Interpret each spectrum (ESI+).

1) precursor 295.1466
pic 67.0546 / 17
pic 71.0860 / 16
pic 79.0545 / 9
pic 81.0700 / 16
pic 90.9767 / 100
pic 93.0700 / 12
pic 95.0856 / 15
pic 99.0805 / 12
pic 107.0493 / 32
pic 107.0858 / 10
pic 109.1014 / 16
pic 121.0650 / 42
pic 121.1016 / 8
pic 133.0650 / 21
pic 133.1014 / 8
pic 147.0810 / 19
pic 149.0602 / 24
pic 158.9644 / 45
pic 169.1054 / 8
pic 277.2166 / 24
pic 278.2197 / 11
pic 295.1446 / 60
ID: Small ions: 133.1014 C10H13+, 121.1016 C9H13+, 121.0650 C8H9O+, 109.1014 C8H13+, 107.0858 C8H11+, 107.0493 C7H7O+, 99.0805 C6H11O+, 95.0856 C7H11+, 93.0700 C7H9+, 81.0700 C6H9+, 79.0545 C6H7+, 71.0860 C5H11+, 67.0546 C5H7+. Retention 4.2 min.

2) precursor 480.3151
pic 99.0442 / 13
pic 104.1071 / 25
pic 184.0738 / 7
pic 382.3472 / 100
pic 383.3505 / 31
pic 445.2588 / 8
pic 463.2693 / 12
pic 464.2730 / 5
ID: Small ions: 104.1071 C5H14NO+, 99.0442 C5H7O2+. Retention 3.7 min.

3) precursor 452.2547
pic 69.0703 / 11 (C5H9+)
pic 81.0701 / 23 (C6H9+)
pic 95.0856 / 23 (C7H11+)
pic 107.0856 / 12 (C8H11+)
pic 109.1015 / 17 (C8H13+)
pic 119.0856 / 9 (C9H11+)
pic 121.1012 / 13 (C9H13+)
pic 135.1172 / 11 (C10H15+)
pic 145.1017 / 10 (C11H13+)
pic 149.1326 / 8 (C11H17+)
pic 159.1168 / 13 (C12H15+)
pic 160.0759 / 100 (C10H10NO+)
pic 161.0790 / 9
pic 161.1326 / 11 (C12H17+)
pic 168.1021 / 13 (C9H14NO2+)
pic 199.1485 / 14 (C15H19+)
pic 239.0656 / 11
pic 273.2224 / 8 (C19H29O+)
pic 325.2531 / 23 (C23H33O+)
pic 343.2639 / 13
pic 381.3152 / 11
pic 416.3062 / 9
ID: Tentative composition C26H34N3O4+. This scan alone may not settle the call. Retention 4.3 min.

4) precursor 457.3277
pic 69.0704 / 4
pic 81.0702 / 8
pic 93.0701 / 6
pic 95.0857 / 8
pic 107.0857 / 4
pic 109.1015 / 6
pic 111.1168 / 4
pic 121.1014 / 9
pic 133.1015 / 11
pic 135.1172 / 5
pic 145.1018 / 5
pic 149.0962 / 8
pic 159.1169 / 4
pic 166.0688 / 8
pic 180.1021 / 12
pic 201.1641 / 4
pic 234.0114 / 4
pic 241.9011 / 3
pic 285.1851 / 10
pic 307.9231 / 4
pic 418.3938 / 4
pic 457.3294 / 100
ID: Ranked ion formulas (unconfirmed): C24H45N2O6+ 0.28. Small ions: 159.1169 C12H15+, 149.0962 C10H13O+, 145.1018 C11H13+, 135.1172 C10H15+, 133.1015 C10H13+, 121.1014 C9H13+, 111.1168 C8H15+, 109.1015 C8H13+, 107.0857 C8H11+, 95.0857 C7H11+, 93.0701 C7H9+, 81.0702 C6H9+, 69.0704 C5H9+. Retention 4.5 min.

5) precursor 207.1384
pic 67.0546 / 7 (C5H7+)
pic 73.0651 / 10 (C4H9O+)
pic 79.0544 / 7 (C6H7+)
pic 84.9599 / 93
pic 91.0543 / 12 (C7H7+)
pic 93.0700 / 39 (C7H9+)
pic 95.0855 / 7 (C7H11+)
pic 105.0701 / 24 (C8H9+)
pic 107.0857 / 5 (C8H11+)
pic 119.0859 / 25 (C9H11+ (C4H8O2 lost))
pic 125.9866 / 34
pic 131.0860 / 7 (C10H11+ (C3H8O2 lost))
pic 133.1016 / 100 (C10H13+ (C3H6O2 lost))
pic 134.1051 / 12
pic 143.9971 / 19
pic 147.1172 / 9 (C11H15+ (C2H4O2 lost))
pic 161.1327 / 21 (C12H17+ (CH2O2 lost))
pic 165.1137 / 10
pic 171.1169 / 7 (C13H15+ (2 H2O lost))
pic 189.1282 / 14 (C13H17O+ (H2O lost))
pic 190.1309 / 5
pic 207.1382 / 17 (precursor)
ID: Ion formula C13H19O2+; adduct and structure open. This scan alone may not settle the call. Retention 4.3 min.

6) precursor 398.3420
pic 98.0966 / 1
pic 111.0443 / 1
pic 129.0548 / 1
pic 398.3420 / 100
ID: Ion formula C27H44NO+; adduct and structure open. This scan alone may not settle the call. Retention 4.2 min.

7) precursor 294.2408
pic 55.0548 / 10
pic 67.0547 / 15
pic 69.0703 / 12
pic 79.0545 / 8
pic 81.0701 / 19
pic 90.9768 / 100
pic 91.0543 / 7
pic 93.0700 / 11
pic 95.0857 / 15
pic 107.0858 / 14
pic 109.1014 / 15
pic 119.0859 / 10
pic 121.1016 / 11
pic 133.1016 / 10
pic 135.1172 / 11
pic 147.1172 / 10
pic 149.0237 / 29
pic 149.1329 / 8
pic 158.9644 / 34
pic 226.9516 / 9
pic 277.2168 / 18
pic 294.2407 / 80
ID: Tentative composition C16H33NNaO2+. This ion alone may not settle the call. Retention 4.5 min.

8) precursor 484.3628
pic 81.0701 / 6 (C6H9+)
pic 95.0856 / 6 (C7H11+)
pic 107.0857 / 6 (C8H11+)
pic 121.1014 / 5 (C9H13+)
pic 135.1174 / 5 (C10H15+)
pic 159.1171 / 8 (C12H15+)
pic 162.1127 / 100 (C7H16NO3+)
pic 180.1023 / 10 (C10H14NO2+)
pic 413.3053 / 33 (C27H41O3+ (H9NO3 lost))
pic 414.3086 / 6
pic 431.3170 / 15 (C27H43O4+ (2 H2O + NH3 lost))
pic 432.3189 / 5
ID: Tentative composition C27H50NO6+. Class: Steroids and steroid derivatives. Retention 4.5 min.

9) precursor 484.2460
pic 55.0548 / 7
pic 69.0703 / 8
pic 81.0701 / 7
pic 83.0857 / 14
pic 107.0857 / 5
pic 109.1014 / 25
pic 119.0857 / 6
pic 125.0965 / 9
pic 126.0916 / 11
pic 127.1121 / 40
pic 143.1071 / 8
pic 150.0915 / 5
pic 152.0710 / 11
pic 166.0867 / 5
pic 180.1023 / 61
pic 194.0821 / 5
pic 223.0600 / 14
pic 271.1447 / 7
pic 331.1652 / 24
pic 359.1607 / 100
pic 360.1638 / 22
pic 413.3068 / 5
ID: Small ions: 166.0867 C9H12NO2+, 152.0710 C8H10NO2+, 150.0915 C9H12NO+, 143.1071 C8H15O2+, 127.1121 C8H15O+, 126.0916 C7H12NO+, 125.0965 C8H13O+, 119.0857 C9H11+, 109.1014 C8H13+, 83.0857 C6H11+, 81.0701 C6H9+, 69.0703 C5H9+, 55.0548 C4H7+. Retention 3.6 min.

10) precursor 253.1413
pic 51.9362 / 3
pic 58.9582 / 3
pic 81.0702 / 5 (C6H9+)
pic 90.9767 / 6
pic 91.8867 / 3
pic 93.0699 / 4 (C7H9+)
pic 95.0856 / 13 (C7H11+)
pic 98.8736 / 4
pic 105.0701 / 13 (C8H9+)
pic 109.1013 / 5 (C8H13+)
pic 113.0599 / 4 (C6H9O2+)
pic 124.0838 / 4
pic 186.9128 / 4
pic 193.2481 / 4
pic 193.8666 / 4
pic 199.9335 / 3
pic 220.8251 / 4
pic 253.1413 / 100 (precursor)
ID: Tentative composition C12H22NaO4+. This spectrum alone may not be enough to confirm it. Retention 3.9 min.

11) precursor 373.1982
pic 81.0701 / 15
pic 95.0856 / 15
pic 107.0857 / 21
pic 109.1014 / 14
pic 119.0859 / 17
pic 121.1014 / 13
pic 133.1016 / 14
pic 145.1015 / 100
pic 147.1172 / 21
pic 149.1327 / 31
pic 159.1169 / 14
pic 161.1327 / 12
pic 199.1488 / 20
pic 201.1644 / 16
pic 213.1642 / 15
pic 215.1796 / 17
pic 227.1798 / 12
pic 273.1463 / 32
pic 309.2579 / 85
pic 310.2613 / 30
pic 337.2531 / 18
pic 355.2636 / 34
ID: Small ions: 161.1327 C12H17+, 159.1169 C12H15+, 149.1327 C11H17+, 147.1172 C11H15+, 145.1015 C11H13+, 133.1016 C10H13+, 121.1014 C9H13+, 119.0859 C9H11+, 109.1014 C8H13+, 107.0857 C8H11+, 95.0856 C7H11+, 81.0701 C6H9+. Retention 4.6 min.

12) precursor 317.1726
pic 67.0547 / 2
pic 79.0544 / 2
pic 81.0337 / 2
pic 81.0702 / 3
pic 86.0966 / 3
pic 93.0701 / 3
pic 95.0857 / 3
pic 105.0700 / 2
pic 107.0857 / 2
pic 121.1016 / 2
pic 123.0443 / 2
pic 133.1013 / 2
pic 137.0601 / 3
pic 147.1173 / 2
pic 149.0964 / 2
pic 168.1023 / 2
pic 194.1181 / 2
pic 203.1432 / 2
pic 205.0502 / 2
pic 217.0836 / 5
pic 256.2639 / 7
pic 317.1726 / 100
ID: Small ions: 149.0964 C10H13O+, 147.1173 C11H15+, 137.0601 C8H9O2+, 133.1013 C10H13+, 123.0443 C7H7O2+, 121.1016 C9H13+, 107.0857 C8H11+, 105.0700 C8H9+, 95.0857 C7H11+, 93.0701 C7H9+, 86.0966 C5H12N+, 81.0702 C6H9+, 81.0337 C5H5O+, 79.0544 C6H7+, 67.0547 C5H7+. Retention 4.4 min.

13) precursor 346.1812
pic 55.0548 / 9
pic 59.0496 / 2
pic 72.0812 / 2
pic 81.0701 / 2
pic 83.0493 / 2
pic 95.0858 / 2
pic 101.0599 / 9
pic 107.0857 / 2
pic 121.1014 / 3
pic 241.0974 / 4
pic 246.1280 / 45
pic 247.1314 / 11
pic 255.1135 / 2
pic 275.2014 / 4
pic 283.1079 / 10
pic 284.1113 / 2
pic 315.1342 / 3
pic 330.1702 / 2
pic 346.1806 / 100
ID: Ranked ion formulas (unconfirmed): C23H24NO2+ 0.15. Small ions: 121.1014 C9H13+, 101.0599 C5H9O2+, 81.0701 C6H9+, 55.0548 C4H7+. Retention 3.6 min.

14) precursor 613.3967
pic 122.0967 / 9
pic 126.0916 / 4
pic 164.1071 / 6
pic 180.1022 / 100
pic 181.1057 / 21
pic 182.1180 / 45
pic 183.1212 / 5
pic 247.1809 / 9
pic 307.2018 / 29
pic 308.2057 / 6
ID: Ranked ion formulas (unconfirmed): C34H53N4O6+ 0.16. Small ions: 164.1071 C10H14NO+, 122.0967 C8H12N+. Retention 3.7 min.

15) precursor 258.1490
pic 55.0639 / 5
pic 69.0701 / 6 (C5H9+)
pic 80.9486 / 5
pic 81.0700 / 5 (C6H9+)
pic 86.0966 / 12 (C5H12N+)
pic 91.8888 / 9
pic 95.0856 / 5 (C7H11+)
pic 107.0492 / 8 (C7H7O+)
pic 121.0651 / 24 (C8H9O+)
pic 136.1122 / 10 (C9H14N+)
pic 145.0648 / 10 (C10H9O+)
pic 149.0600 / 49 (C9H9O2+)
pic 165.0549 / 10
pic 171.0782 / 5
pic 173.0601 / 100 (C11H9O2+ (C5H11N lost))
pic 174.0634 / 16
pic 236.1414 / 6
pic 243.1600 / 12
pic 258.1490 / 86 (precursor)
ID: [M+H]+ of C16H19NO2; best candidate, uncertain: Coumaperine, O=C(C=CC=Cc1ccc(O)cc1)N1CCCCC1. Class: Piperidines. Retention 4.0 min.
Chance of each structure for C16H19NO2 [M+H]+: Coumaperine, O=C(C=CC=Cc1ccc(O)cc1)N1CCCCC1, p=0.62; not listed, p=0.38

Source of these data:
Organism: Homo sapiens
Mass spectrometer: Q Exactive
This injection: treatment: vegan diet; method: Q Exactive, C18 reverse phase, positive mode; extract: methanol-water (1:1); material: feces; material form: aqueous
Dataset: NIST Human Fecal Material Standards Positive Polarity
